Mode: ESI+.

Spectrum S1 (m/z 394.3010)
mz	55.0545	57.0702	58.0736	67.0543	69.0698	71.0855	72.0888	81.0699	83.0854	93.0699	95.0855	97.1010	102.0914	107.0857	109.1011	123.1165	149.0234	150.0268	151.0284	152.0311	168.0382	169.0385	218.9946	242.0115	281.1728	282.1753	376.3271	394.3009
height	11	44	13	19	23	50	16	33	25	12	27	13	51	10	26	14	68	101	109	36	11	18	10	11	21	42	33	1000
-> By mass alone: 123.1165 C9H15+, 109.1011 C8H13+, 107.0857 C8H11+, 102.0914 C5H12NO+, 97.1010 C7H13+, 95.0855 C7H11+, 93.0699 C7H9+, 83.0854 C6H11+, 81.0699 C6H9+, 71.0855 C5H11+, 69.0698 C5H9+, 67.0543 C5H7+, 57.0702 C4H9+, 55.0545 C4H7+. No formula scored well. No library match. tR 9.3 min.

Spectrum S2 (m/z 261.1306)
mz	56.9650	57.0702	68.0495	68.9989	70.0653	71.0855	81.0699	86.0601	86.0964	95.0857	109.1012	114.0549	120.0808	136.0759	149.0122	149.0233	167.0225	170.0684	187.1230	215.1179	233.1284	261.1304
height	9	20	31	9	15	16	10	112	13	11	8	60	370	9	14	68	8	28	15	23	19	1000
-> By mass alone: 120.0808 C8H10N+, 114.0549 C5H8NO2+, 86.0601 C4H8NO+, 68.0495 C4H6N+, 57.0702 C4H9+. Possible markers: 120.0808 (phenylalanine immonium). No formula scored well. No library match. tR 9.3 min.

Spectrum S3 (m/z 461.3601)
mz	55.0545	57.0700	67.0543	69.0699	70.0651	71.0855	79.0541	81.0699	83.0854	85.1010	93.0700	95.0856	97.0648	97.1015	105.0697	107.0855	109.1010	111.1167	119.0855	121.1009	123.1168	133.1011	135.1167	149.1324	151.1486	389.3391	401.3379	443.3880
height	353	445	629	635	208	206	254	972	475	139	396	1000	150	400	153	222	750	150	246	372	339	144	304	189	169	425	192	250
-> Precursor loses C2H4O2 to 401.3379. By mass alone: 151.1486 C11H19+, 149.1324 C11H17+, 135.1167 C10H15+, 133.1011 C10H13+, 123.1168 C9H15+, 119.0855 C9H11+, 111.1167 C8H15+, 109.1010 C8H13+, 107.0855 C8H11+, 105.0697 C8H9+, 97.1015 C7H13+, 97.0648 C6H9O+, 95.0856 C7H11+, 93.0700 C7H9+, 85.1010 C6H13+, 83.0854 C6H11+, 81.0699 C6H9+, 79.0541 C6H7+, 71.0855 C5H11+, 70.0651 C4H8N+, 69.0699 C5H9+, 67.0543 C5H7+, 57.0700 C4H9+, 55.0545 C4H7+. Possible markers: 70.0651 (proline immonium). Candidate ion formulas, none certain: C24H49N2O6+ (96% of fragment height). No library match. tR 9.7 min.

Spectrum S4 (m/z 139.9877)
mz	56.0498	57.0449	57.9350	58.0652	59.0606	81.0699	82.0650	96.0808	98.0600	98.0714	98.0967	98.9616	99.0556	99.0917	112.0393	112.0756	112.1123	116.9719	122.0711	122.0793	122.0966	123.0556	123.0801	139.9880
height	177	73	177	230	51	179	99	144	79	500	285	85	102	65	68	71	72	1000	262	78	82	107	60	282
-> No formula scored well. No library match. tR 11.0 min.

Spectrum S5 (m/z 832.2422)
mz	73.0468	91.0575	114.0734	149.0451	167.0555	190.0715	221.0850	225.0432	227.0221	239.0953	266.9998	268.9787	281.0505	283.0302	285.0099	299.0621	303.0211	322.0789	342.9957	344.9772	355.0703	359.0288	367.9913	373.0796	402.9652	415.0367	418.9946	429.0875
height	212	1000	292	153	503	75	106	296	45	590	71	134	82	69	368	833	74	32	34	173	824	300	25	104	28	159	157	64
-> Likely siloxane background ion. tR 11.2 min.

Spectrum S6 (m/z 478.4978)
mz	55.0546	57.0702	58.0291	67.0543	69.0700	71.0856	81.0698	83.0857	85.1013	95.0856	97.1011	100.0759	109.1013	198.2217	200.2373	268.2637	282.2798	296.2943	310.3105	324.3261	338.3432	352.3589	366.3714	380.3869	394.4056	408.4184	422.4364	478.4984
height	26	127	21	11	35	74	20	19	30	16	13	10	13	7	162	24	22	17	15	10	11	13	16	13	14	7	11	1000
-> Tentatively N-[(Z)-octadec-9-enyl]tetradecanamide, CCCCCCCCC=CCCCCCCCCNC(=O)CCCCCCCCCCCCC or a related isomer (C32H63NO, [M+H]+). Class: Fatty Acyls. tR 11.3 min.
Assigned peaks: 478.4984 C32H64NO+ precursor; 422.4364 C28H56NO+ loss of C4H8; 408.4184 C27H54NO+ loss of C5H10; 394.4056 C26H52NO+ loss of C6H12; 366.3714 C24H48NO+ loss of C8H16; 352.3589 C23H46NO+ loss of C9H18; 338.3432 C22H44NO+ loss of C10H20; 324.3261 C21H42NO+ loss of C11H22; 310.3105 C20H40NO+ loss of C12H24; 296.2943 C19H38NO+ loss of C13H26; 282.2798 C18H36NO+ loss of C14H28; 268.2637 C17H34NO+; 200.2373 C13H30N+; 198.2217 C13H28N+; 109.1013 C8H13+; 100.0759 C5H10NO+; 97.1011 C7H13+; 95.0856 C7H11+; 85.1013 C6H13+; 83.0857 C6H11+; 81.0698 C6H9+; 71.0856 C5H11+; 69.0700 C5H9+; 67.0543 C5H7+; 58.0291 C2H4NO+; 57.0702 C4H9+; 55.0546 C4H7+

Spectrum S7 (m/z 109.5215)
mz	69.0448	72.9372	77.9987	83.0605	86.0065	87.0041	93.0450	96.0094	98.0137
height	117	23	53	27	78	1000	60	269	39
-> No formula scored well. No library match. tR 11.7 min.

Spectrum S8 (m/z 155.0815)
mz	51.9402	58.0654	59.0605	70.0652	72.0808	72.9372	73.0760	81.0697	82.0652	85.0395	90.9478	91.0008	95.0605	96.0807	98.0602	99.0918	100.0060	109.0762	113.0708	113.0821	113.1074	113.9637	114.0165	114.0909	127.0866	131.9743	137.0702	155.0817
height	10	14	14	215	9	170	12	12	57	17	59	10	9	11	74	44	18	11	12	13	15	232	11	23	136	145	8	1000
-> The ion is C7H11N2O2+. tR 11.7 min.

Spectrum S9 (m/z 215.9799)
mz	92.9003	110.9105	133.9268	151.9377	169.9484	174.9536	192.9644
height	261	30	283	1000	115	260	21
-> Likely inorganic or metal-containing ion. tR 11.8 min.

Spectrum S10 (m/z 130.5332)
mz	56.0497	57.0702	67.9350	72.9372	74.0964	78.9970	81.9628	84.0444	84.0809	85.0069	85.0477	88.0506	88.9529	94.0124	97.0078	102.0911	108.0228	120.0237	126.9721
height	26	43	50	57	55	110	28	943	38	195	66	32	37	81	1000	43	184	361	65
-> No formula scored well. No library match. tR 11.8 min.

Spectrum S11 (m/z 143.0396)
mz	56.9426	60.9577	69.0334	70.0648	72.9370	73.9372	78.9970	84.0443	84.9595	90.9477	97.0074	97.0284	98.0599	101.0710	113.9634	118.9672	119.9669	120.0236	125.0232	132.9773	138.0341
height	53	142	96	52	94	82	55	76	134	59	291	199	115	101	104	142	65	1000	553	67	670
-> By mass alone: 84.0443 C4H6NO+, 70.0648 C4H8N+. No formula scored well. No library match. tR 11.8 min.

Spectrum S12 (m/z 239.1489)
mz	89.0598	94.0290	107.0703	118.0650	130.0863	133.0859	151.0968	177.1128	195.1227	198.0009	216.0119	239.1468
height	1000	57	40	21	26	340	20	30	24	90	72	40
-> [M+H]+ of C10H22O6; probably pentaethylene glycol, OCCOCCOCCOCCOCCO or a near isomer. Class: Organooxygen compounds. tR 12.0 min.
Chance of each structure for C10H22O6 [M+H]+: 42% pentaethylene glycol, OCCOCCOCCOCCOCCO; 58% something else
Assigned peaks: 239.1468 C10H23O6+ precursor; 133.0859 C6H13O3+ loss of C4H10O3; 89.0598 C4H9O2+ loss of C6H14O4

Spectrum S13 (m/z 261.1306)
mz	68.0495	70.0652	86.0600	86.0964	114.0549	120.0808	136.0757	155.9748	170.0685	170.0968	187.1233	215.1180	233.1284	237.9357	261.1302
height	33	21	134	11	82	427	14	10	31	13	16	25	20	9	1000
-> By mass alone: 120.0808 C8H10N+, 114.0549 C5H8NO2+, 86.0600 C4H8NO+, 68.0495 C4H6N+. Possible markers: 120.0808 (phenylalanine immonium). No formula scored well. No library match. tR 12.1 min.

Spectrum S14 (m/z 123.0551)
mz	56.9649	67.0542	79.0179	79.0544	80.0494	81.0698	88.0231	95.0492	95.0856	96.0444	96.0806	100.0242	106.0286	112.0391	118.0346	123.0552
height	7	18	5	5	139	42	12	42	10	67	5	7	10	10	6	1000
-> [M+H]+ of C6H6N2O, probably Nicotinamide, NC(=O)c1cccnc1. Class: Pyridines and derivatives. tR 12.3 min.
Chance of each structure for C6H6N2O [M+H]+: 82% Nicotinamide, NC(=O)c1cccnc1; 18% something else
Assigned peaks: 123.0552 C6H7N2O+ precursor; 106.0286 C6H4NO+ loss of NH3; 96.0444 C5H6NO+ loss of HCN; 80.0494 C5H6N+ loss of HNCO; 67.0542 C5H7+ loss of CN2O

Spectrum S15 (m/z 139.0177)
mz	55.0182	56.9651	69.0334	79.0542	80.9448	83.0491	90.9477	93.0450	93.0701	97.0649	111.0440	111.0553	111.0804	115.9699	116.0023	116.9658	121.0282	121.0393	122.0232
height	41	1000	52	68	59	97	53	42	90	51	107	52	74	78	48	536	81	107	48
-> No formula scored well. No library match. tR 12.8 min.

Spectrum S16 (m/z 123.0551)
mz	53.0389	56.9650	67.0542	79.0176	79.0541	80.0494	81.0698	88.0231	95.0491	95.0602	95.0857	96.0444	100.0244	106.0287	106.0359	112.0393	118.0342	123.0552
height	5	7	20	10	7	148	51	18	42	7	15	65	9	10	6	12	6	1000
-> [M+H]+ of C6H6N2O, probably Nicotinamide, NC(=O)c1cccnc1. Class: Pyridines and derivatives. tR 13.2 min.
Chance of each structure for C6H6N2O [M+H]+: 81% Nicotinamide, NC(=O)c1cccnc1; 19% something else
Assigned peaks: 123.0552 C6H7N2O+ precursor; 106.0287 C6H4NO+ loss of NH3; 96.0444 C5H6NO+ loss of HCN; 95.0602 C5H7N2+ loss of CO; 80.0494 C5H6N+ loss of HNCO; 79.0176 C5H3O+ loss of CH4N2; 67.0542 C5H7+ loss of CN2O

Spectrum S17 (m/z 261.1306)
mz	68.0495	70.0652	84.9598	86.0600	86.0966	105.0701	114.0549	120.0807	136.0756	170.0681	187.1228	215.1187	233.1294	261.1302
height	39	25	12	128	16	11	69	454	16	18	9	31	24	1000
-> By mass alone: 120.0807 C8H10N+, 114.0549 C5H8NO2+, 86.0600 C4H8NO+, 70.0652 C4H8N+, 68.0495 C4H6N+. Possible markers: 120.0807 (phenylalanine immonium). No formula scored well. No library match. tR 13.3 min.

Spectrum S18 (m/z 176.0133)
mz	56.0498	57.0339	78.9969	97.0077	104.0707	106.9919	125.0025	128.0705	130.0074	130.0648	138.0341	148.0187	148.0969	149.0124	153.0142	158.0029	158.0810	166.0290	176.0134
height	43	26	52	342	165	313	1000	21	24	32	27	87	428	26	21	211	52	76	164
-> Precursor loses H2O to 158.0029. No formula scored well. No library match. tR 13.7 min.

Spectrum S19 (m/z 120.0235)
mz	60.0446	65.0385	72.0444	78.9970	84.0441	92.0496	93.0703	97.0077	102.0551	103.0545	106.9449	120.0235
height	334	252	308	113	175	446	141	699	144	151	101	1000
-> By mass alone: 60.0446 C2H6NO+. No formula scored well. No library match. tR 13.9 min.

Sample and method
Source given for the study: community of bacterial strains
Mass spectrometer: Q Exactive Plus
Medium: marine broth
Extract: ethyl acetate
Setting: sponge inner cup
Material: bacterial culture ethyl acetate extract
Method: Q Exactive Plus, C18, positive mode
Data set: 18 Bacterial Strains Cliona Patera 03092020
